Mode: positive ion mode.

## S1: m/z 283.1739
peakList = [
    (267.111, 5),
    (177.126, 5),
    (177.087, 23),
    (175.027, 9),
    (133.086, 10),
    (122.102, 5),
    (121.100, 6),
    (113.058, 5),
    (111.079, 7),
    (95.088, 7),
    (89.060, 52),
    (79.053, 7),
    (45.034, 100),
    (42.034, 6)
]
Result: Tentatively Hexaethylene glycol, OCCOCCOCCOCCOCCOCCO (C12H26O7, [M+H]+). This ion alone may not settle the call. Confidence 0.52. tR 131.7 min.
Fragment ions: 45.034 C2H5O+ | 79.053 C6H7+ | 89.060 C4H9O2+ (loss of C8H18O5) | 113.058 C6H9O2+ (loss of C6H18O5) | 133.086 C6H13O3+ (loss of C6H14O4)

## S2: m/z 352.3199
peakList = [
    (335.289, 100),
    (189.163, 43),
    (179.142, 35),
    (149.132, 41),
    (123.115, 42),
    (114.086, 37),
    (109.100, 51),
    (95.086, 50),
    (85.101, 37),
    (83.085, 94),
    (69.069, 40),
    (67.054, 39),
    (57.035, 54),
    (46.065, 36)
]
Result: Tentative composition C22H42NO2+. Confidence 0.89. tR 131.8 min.
Fragment ions: 46.065 C2H8N+ | 67.054 C5H7+ | 69.069 C5H9+ | 83.085 C6H11+ | 85.101 C6H13+ | 95.086 C7H11+ | 109.100 C8H13+ | 149.132 C11H17+ | 179.142 C12H19O+ (loss of C10H23NO) | 189.163 C14H21+ (loss of C8H21NO2)

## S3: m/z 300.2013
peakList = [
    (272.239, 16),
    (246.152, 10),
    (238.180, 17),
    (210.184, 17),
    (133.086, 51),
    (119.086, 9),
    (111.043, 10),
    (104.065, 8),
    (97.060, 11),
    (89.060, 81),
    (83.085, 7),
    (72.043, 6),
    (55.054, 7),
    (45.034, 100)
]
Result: [M+NH4]+ of C12H26O7, probably Hexaethylene glycol, OCCOCCOCCOCCOCCOCCO. Confidence 0.86. tR 131.8 min.
Chance of each structure for C12H26O7 [M+NH4]+: Hexaethylene glycol, OCCOCCOCCOCCOCCOCCO (0.86) | not listed (0.14)
Fragment ions: 45.034 C2H5O+ | 55.054 C4H7+ | 83.085 C6H11+ | 89.060 C4H9O2+ | 119.086 C9H11+ (loss of C3H19NO7) | 133.086 C6H13O3+ (loss of C6H17NO4)

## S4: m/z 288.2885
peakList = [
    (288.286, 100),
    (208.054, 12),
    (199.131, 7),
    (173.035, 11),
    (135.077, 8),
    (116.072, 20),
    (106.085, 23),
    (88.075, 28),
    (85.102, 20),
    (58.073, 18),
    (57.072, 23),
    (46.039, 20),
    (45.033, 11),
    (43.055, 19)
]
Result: Small ions: 88.075 C4H10NO+, 85.102 C6H13+, 45.033 C2H5O+, 43.055 C3H7+. tR 132.0 min.

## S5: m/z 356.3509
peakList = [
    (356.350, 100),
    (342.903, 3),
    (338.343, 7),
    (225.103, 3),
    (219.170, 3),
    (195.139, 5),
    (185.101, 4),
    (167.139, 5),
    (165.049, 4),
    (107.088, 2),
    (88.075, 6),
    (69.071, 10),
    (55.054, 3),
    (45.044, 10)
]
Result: Composition C22H46NO2+; not identified further. tR 132.0 min.

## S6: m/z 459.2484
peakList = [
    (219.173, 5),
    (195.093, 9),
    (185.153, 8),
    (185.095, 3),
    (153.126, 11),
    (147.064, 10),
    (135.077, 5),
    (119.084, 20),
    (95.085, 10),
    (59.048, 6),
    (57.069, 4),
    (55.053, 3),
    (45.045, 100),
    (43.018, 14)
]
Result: Small ions: 59.048 C3H7O+, 43.018 C2H3O+. tR 132.1 min.

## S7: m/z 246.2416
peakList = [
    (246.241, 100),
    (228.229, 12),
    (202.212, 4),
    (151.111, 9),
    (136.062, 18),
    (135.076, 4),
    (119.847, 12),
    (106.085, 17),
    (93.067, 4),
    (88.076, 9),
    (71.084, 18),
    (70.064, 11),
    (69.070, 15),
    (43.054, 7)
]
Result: Likely formula C14H31NO2 ([M+H]+, ion C14H32NO2+). tR 132.3 min.

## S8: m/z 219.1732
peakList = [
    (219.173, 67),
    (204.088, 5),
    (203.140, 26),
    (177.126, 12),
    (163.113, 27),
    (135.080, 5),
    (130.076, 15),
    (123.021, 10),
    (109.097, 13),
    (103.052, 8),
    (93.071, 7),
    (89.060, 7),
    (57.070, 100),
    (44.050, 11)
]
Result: Composition C15H23O+; not identified further. A better scan would help confirm this. Confidence 0.96. tR 132.3 min.
Chance of each structure for C15H22O [M+H]+: C=C1C=C(C(C)(C)C)C(=O)C(C(C)(C)C)=C1 (0.16) | 3,5-Di-tert-butylbenzaldehyde, CC(C)(C)c1cc(C=O)cc(C(C)(C)C)c1 (0.04) | not listed (0.80)
Fragment ions: 57.070 C4H9+ (loss of C11H14O) | 93.071 C7H9+ (loss of C8H14O) | 135.080 C9H11O+ (loss of C6H12) | 163.113 C11H15O+ (loss of C4H8) | 177.126 C12H17O+ (loss of C3H6) | 219.173 precursor

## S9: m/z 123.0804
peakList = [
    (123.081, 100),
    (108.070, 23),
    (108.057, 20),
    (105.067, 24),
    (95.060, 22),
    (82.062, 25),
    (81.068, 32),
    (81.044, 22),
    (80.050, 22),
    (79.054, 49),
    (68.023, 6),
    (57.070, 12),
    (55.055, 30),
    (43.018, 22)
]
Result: Composition C8H11O+; not identified further. tR 132.4 min.

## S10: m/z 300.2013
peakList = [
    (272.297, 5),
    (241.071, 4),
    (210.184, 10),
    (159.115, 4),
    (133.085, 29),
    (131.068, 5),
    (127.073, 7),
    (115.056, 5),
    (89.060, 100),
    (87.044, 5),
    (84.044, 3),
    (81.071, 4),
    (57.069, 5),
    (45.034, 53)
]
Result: [M+NH4]+ of C12H26O7, probably Hexaethylene glycol, OCCOCCOCCOCCOCCOCCO. Confidence 0.88. tR 132.4 min.
Chance of each structure for C12H26O7 [M+NH4]+: Hexaethylene glycol, OCCOCCOCCOCCOCCOCCO (0.88) | not listed (0.12)
Fragment ions: 45.034 C2H5O+ | 57.069 C4H9+ | 81.071 C6H9+ | 87.044 C4H7O2+ | 89.060 C4H9O2+ | 133.085 C6H13O3+ (loss of C6H17NO4)

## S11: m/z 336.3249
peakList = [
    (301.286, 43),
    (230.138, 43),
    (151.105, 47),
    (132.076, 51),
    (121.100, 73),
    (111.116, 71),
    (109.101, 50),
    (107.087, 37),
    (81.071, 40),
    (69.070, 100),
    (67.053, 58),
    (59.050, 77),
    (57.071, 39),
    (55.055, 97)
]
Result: Tentative composition C22H42NO+. Confidence 0.87. tR 132.5 min.
Fragment ions: 55.055 C4H7+ | 59.050 C3H7O+ | 67.053 C5H7+ | 69.070 C5H9+ | 81.071 C6H9+ | 107.087 C8H11+ | 109.101 C8H13+ | 111.116 C8H15+ | 121.100 C9H13+

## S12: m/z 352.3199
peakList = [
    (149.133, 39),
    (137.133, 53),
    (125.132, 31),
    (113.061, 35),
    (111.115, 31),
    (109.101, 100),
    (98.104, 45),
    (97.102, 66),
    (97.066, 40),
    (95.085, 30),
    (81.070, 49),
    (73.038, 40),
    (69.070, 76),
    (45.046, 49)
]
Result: Composition C22H42NO2+; not identified further. tR 132.5 min.

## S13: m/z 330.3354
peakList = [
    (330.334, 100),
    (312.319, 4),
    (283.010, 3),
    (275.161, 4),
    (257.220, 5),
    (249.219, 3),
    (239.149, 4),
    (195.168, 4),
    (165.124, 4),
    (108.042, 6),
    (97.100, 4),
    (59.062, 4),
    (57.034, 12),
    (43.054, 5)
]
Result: Tentative composition C20H44NO2+. A better scan would help confirm this. tR 132.5 min.

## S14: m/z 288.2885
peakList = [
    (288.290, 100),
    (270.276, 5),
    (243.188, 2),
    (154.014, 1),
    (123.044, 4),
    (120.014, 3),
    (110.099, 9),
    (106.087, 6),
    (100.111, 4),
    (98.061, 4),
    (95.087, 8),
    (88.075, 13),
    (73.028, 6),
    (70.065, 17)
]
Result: Tentative composition C17H38NO2+. Confidence 0.88. tR 132.6 min.
Fragment ions: 70.065 C4H8N+ | 73.028 C3H5O2+ | 88.075 C4H10NO+ | 100.111 C6H14N+ (loss of C11H24O2) | 106.087 C4H12NO2+ (loss of C13H26) | 288.290 precursor

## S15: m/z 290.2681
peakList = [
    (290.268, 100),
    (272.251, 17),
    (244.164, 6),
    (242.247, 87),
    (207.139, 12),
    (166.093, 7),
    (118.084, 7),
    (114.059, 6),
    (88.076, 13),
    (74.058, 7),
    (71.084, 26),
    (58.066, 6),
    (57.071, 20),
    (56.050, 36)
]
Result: Likely formula C16H35NO3 ([M+H]+, ion C16H36NO3+). Class: Organonitrogen compounds. Confidence 0.72. tR 132.9 min.
Chance of each structure for C16H35NO3 [M+H]+: N,N-bis(2-hydroxyethyl)dodecan-1-amine oxide, CCCCCCCCCCCC[N+]([O-])(CCO)CCO (0.34) | not listed (0.66)
Fragment ions: 56.050 C3H6N+ | 57.071 C4H9+ | 58.066 C3H8N+ | 71.084 C5H11+ | 88.076 C4H10NO+ | 242.247 C15H32NO+ (loss of CH4O2) | 290.268 precursor

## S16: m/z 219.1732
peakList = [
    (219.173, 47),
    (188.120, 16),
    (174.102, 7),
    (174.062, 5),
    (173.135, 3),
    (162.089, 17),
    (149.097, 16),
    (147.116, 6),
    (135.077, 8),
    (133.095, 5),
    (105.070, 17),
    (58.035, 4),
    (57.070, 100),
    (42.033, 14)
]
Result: Tentative composition C15H23O+. Confidence 0.80. tR 133.0 min.
Fragment ions: 57.070 C4H9+ (loss of C11H14O) | 105.070 C8H9+ (loss of C7H14O) | 147.116 C11H15+ (loss of C4H8O) | 149.097 C10H13O+ (loss of C5H10) | 219.173 precursor

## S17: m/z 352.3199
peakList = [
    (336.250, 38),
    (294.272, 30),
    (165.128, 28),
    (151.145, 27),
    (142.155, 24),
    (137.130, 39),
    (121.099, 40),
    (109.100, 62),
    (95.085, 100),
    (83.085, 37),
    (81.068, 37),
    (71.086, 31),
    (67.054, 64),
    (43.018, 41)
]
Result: Tentative composition C22H42NO2+. Confidence 0.83. tR 133.0 min.
Fragment ions: 43.018 C2H3O+ | 67.054 C5H7+ | 71.086 C5H11+ | 83.085 C6H11+ | 95.085 C7H11+ | 109.100 C8H13+ | 165.128 C11H17O+ (loss of C11H25NO)

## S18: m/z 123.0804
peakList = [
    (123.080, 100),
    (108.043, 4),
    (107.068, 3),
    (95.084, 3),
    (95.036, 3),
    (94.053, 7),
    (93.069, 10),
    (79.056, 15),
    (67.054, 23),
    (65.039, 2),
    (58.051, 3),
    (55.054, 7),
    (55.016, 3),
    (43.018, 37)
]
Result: Likely formula C8H10O ([M+H]+, ion C8H11O+). Confidence 0.81. tR 133.0 min.
Fragment ions: 43.018 C2H3O+ (loss of C6H8) | 55.054 C4H7+ (loss of C4H4O) | 65.039 C5H5+ (loss of C3H6O) | 67.054 C5H7+ (loss of C3H4O) | 93.069 C7H9+ (loss of CH2O) | 95.084 C7H11+ (loss of CO) | 123.080 precursor

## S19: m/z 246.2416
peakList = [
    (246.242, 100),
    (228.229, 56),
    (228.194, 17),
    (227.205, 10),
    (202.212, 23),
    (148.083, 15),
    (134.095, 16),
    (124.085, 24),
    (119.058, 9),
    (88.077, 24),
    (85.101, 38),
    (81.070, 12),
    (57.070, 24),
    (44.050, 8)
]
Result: Tentative composition C14H32NO2+. tR 133.1 min.

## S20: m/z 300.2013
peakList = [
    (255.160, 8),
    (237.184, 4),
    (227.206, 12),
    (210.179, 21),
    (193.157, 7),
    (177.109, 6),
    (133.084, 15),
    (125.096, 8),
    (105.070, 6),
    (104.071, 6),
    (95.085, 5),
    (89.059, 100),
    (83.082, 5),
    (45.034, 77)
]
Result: [M+NH4]+ of C12H26O7, probably Hexaethylene glycol, OCCOCCOCCOCCOCCOCCO. Confidence 0.88. tR 133.1 min.
Chance of each structure for C12H26O7 [M+NH4]+: Hexaethylene glycol, OCCOCCOCCOCCOCCOCCO (0.88) | not listed (0.12)
Fragment ions: 45.034 C2H5O+ | 89.059 C4H9O2+ | 95.085 C7H11+ | 105.070 C8H9+ (loss of C4H21NO7) | 125.096 C8H13O+ (loss of C4H17NO6)

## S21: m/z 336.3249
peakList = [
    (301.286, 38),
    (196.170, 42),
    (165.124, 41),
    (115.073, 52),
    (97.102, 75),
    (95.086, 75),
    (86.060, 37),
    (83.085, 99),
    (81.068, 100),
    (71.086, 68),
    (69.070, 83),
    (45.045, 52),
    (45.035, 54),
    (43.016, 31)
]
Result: Tentative composition C22H42NO+. A better scan would help confirm this. tR 133.2 min.

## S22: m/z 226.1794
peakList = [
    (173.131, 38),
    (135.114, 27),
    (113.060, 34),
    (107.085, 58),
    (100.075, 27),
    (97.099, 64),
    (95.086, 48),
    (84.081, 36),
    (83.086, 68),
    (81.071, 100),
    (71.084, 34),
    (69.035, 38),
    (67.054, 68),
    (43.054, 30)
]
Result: Tentative composition C13H24NO2+. Confidence 0.83. tR 133.3 min.
Fragment ions: 43.054 C3H7+ (loss of C10H17NO2) | 67.054 C5H7+ (loss of C8H17NO2) | 81.071 C6H9+ (loss of C7H15NO2) | 83.086 C6H11+ (loss of C7H13NO2) | 84.081 C5H10N+ (loss of C8H14O2) | 95.086 C7H11+ (loss of C6H13NO2) | 100.075 C5H10NO+ (loss of C8H14O) | 107.085 C8H11+ (loss of C5H13NO2) | 113.060 C6H9O2+ (loss of C7H15N) | 173.131 C13H17+ (loss of 2 H2O + NH3)

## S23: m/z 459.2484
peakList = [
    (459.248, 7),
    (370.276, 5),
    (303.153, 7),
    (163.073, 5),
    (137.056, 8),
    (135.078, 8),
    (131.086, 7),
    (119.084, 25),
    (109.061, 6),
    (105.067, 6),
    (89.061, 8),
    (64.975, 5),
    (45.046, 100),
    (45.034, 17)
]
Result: Small ions: 131.086 C10H11+, 89.061 C4H9O2+, 45.034 C2H5O+. tR 133.5 min.

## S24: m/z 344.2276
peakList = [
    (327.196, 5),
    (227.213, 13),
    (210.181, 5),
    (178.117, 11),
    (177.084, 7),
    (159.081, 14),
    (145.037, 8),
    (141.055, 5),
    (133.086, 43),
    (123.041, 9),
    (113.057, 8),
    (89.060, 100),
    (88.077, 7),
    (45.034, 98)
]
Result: Likely heptaethylene glycol, OCCOCCOCCOCCOCCOCCOCCO or a close isomer (C14H30O8, [M+NH4]+). Class: Organooxygen compounds. Confidence 0.85. tR 133.5 min.
Chance of each structure for C14H30O8 [M+NH4]+: heptaethylene glycol, OCCOCCOCCOCCOCCOCCOCCO (0.43) | not listed (0.57)
Fragment ions: 45.034 C2H5O+ | 89.060 C4H9O2+ | 133.086 C6H13O3+ | 141.055 C7H9O3+ | 159.081 C11H11O+ (loss of C3H23NO7)

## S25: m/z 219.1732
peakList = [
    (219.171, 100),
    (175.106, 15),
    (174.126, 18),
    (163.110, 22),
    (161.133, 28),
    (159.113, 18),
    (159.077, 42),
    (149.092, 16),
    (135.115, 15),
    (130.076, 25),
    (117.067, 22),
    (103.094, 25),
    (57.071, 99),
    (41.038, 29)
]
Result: Small ions: 161.133 C12H17+, 57.071 C4H9+, 41.038 C3H5+. tR 133.6 min.

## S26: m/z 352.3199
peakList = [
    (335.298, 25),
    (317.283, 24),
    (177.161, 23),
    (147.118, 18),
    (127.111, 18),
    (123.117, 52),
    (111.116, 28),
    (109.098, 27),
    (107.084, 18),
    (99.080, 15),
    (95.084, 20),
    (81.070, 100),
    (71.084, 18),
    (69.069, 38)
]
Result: Tentative composition C22H42NO2+. Confidence 0.87. tR 133.6 min.
Fragment ions: 69.069 C5H9+ | 71.084 C5H11+ | 81.070 C6H9+ | 99.080 C6H11O+ | 111.116 C8H15+ | 123.117 C9H15+ | 127.111 C8H15O+ | 147.118 C11H15+ | 317.283 C22H37O+ (loss of H2O + NH3)

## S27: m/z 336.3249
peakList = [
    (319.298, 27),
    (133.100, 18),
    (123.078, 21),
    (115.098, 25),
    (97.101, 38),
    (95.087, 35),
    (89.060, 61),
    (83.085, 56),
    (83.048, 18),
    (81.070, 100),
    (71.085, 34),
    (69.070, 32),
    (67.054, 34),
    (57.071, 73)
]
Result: Tentatively the lipid FA 22:2 amide (C22H41NO, [M+H]+). Confidence 0.58. tR 133.7 min.
Fragment ions: 57.071 C4H9+ | 67.054 C5H7+ | 69.070 C5H9+ | 71.085 C5H11+ | 81.070 C6H9+ | 83.048 C5H7O+ | 83.085 C6H11+ | 95.087 C7H11+ | 97.101 C7H13+ | 133.100 C10H13+ | 319.298 C22H39O+ (loss of NH3)

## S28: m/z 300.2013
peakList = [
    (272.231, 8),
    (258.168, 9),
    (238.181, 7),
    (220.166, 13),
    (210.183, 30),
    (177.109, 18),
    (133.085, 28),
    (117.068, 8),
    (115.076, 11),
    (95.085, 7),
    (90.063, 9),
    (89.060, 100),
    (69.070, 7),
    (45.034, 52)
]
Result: [M+NH4]+ of C12H26O7, probably Hexaethylene glycol, OCCOCCOCCOCCOCCOCCO. Confidence 0.84. tR 133.7 min.
Chance of each structure for C12H26O7 [M+NH4]+: Hexaethylene glycol, OCCOCCOCCOCCOCCOCCO (0.84) | not listed (0.16)
Fragment ions: 45.034 C2H5O+ | 69.070 C5H9+ | 89.060 C4H9O2+ | 95.085 C7H11+ | 115.076 C6H11O2+ (loss of C6H19NO5) | 133.085 C6H13O3+ (loss of C6H17NO4)

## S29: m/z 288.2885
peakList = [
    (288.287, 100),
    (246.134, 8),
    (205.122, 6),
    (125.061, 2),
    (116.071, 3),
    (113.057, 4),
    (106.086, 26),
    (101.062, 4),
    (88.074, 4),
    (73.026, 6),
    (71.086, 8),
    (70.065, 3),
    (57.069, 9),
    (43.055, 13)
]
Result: Composition C17H38NO2+; not identified further. Confidence 0.93. tR 133.8 min.
Chance of each structure for C17H34O2 [M+NH4]+: Methyl hexadecanoate, CCCCCCCCCCCCCCCC(=O)OC (0.29) | FA 17:0, CCCCCCCCCCCCCCCCC(=O)O (0.08) | not listed (0.63)
Fragment ions: 43.055 C3H7+ | 57.069 C4H9+ | 70.065 C4H8N+ | 71.086 C5H11+ | 106.086 C4H12NO2+ (loss of C13H26) | 288.287 precursor

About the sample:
Species: Homo sapiens
Acquired on: 6545 Q-TOF LC/MS
Title: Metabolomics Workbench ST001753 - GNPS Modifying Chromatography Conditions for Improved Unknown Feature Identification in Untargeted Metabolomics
